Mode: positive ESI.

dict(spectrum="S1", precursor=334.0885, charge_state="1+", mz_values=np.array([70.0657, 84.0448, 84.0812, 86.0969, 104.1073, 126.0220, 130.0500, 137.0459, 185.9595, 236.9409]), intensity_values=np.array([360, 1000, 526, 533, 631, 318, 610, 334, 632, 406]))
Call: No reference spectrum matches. Formula candidates: C12H20N3O4S2+ (score 0.13, explains 62%). By mass alone: 137.0459 C5H5N4O+, 130.0500 C5H8NO3+, 104.1073 C5H14NO+, 86.0969 C5H12N+, 84.0812 C5H10N+, 84.0448 C4H6NO+, 70.0657 C4H8N+. Retention time: 35 s.

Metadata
Organism: Mus musculus
Acquired on: Q Exactive
Preparation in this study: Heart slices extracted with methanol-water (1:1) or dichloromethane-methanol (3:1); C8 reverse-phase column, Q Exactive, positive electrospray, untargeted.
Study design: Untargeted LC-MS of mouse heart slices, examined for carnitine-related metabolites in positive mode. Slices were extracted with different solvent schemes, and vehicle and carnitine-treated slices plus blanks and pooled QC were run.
Extract: dichloromethane-methanol (3:1)
Method: C8 column, positive mode, Q Exactive
Material: heart slices
Project: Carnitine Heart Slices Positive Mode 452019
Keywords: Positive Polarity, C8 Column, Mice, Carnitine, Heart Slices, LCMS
